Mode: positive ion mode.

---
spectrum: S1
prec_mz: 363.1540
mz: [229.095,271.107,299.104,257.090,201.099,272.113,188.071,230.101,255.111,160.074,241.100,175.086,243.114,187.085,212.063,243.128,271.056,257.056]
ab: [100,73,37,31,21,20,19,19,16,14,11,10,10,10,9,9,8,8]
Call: Ion formula probably C18H23N2O6+. Confidence 0.67. Observed at 4.2 min.
Assigned peaks: 175.086 C10H11N2O+; 187.085 C11H11N2O+; 229.095 C13H13N2O2+; 255.111 C15H15N2O2+; 257.090 C14H13N2O3+; 271.107 C15H15N2O3+

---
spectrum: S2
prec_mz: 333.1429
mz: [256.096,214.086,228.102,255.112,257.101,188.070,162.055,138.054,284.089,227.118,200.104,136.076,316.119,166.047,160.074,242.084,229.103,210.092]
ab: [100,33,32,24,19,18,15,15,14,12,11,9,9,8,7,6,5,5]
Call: Ion formula probably C17H21N2O5+. This ion alone may not settle the call. Confidence 0.80. Observed at 4.3 min.
Assigned peaks: 136.076 C8H10NO+; 138.054 C7H8NO2+; 162.055 C9H8NO2+; 188.070 C11H10NO2+; 214.086 C13H12NO2+; 227.118 C14H15N2O+; 255.112 C15H15N2O2+; 256.096 C15H14NO3+; 284.089 C16H14NO4+

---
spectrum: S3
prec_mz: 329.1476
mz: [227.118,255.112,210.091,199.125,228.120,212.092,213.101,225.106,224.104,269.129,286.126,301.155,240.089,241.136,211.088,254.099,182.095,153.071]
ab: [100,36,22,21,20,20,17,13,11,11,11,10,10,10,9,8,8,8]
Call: C18H21N2O4+; most likely C18H20N2O4 as [M+H]+. No structure assigned. Confidence 0.84. Observed at 4.3 min.
Chance of each structure for C18H20N2O4 [M+H]+: 0.15 C=CC1=C(C)C(=O)NC1=Cc1[nH]c(C=O)c(CCC(=O)OC)c1C; 0.08 C=CC1=C(C)C(=Cc2[nH]c(C=O)c(CCC(=O)OC)c2C)NC1=O; 0.05 CCC1=C2CCc3c([nH]c(C=O)c3CCC(=O)OC)C=C2NC1=O; 0.72 not listed
Assigned peaks: 182.095 C13H12N+; 210.091 C14H12NO+; 212.092 C10H14NO4+; 213.101 C13H13N2O+; 224.104 C12H16O4+•; 227.118 C14H15N2O+; 240.089 C14H12N2O2+•; 255.112 C15H15N2O2+; 301.155 C17H21N2O3+

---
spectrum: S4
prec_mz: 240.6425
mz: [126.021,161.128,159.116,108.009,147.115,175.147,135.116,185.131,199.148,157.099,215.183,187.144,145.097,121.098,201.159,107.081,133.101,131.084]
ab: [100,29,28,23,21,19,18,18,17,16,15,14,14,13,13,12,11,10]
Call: Formula: undetermined. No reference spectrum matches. Observed at 4.3 min.

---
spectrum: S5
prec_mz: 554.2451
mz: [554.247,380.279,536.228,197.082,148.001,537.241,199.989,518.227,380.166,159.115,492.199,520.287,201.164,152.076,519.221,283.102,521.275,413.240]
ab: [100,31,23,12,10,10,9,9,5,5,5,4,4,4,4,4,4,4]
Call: Ion formula probably C29H36N3O8+. This scan alone may not settle the call. Observed at 4.4 min.

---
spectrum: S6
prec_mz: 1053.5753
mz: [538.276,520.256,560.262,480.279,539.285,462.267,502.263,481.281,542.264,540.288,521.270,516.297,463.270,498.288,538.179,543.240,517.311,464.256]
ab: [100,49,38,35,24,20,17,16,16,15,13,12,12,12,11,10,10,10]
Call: Composition C52H90N2NaO14S2+; not identified further. This scan alone may not settle the call. Some main peaks are unassigned, so the spectrum may be mixed. Observed at 4.4 min.

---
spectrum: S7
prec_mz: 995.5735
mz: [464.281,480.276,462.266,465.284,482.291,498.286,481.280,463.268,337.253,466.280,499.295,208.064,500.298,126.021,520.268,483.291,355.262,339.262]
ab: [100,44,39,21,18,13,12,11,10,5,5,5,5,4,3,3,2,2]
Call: Ion formula probably C53H84N2NaO14+. This ion alone may not settle the call. Confidence 0.60. Observed at 4.4 min.

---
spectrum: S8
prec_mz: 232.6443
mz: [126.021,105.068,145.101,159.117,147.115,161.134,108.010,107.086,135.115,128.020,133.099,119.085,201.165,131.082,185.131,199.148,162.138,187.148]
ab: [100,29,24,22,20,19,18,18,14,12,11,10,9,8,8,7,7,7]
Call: Formula: undetermined. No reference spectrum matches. Observed at 4.5 min.

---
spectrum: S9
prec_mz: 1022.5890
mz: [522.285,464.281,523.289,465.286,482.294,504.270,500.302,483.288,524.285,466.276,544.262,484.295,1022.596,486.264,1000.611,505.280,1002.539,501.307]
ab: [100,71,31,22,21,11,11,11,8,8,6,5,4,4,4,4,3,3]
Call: Ion formula probably C52H90N2NaO12S2+. What was isolated is the M+1 isotope of that ion. Observed at 4.6 min.

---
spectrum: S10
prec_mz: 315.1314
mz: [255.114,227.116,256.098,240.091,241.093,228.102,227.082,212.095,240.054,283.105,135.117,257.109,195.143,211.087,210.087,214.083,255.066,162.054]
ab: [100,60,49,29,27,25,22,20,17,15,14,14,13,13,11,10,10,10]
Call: Ion formula probably C17H19N2O4+. This scan alone may not settle the call. Observed at 4.7 min.

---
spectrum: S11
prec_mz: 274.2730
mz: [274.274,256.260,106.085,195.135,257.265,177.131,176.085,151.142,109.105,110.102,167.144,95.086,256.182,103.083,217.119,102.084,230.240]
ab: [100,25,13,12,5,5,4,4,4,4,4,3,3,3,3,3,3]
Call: Ion formula probably C16H36NO2+. Observed at 4.7 min.

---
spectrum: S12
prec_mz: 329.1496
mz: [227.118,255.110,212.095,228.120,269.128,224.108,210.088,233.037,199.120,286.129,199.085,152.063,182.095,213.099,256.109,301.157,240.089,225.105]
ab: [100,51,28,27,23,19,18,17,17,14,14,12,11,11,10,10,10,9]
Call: Ion formula probably C18H21N2O4+. This scan alone may not settle the call. Observed at 4.8 min.

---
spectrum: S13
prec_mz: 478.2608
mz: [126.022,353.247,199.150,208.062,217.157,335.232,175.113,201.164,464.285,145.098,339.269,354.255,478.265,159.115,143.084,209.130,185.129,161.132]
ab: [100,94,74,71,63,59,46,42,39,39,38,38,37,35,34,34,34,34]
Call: Composition C26H40NO5S+; not identified further. Observed at 4.8 min.

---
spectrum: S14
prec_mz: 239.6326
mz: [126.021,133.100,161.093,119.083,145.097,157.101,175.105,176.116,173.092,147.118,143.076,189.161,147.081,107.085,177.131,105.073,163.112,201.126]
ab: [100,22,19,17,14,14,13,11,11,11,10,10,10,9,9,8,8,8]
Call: Formula: undetermined. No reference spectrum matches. Observed at 4.9 min.

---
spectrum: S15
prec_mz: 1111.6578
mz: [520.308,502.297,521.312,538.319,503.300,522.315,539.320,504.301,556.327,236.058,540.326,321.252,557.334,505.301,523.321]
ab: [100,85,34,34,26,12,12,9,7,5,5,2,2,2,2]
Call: Ion formula probably C58H99N2O14S2+. Some main peaks are unassigned, so the spectrum may be mixed. Observed at 4.9 min.

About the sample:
Source given for the study: animalia
Acquired on: maXis
Preparation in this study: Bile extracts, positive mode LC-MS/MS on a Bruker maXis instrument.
Material: bile
Method: positive mode LC-MS/MS, maXis
Data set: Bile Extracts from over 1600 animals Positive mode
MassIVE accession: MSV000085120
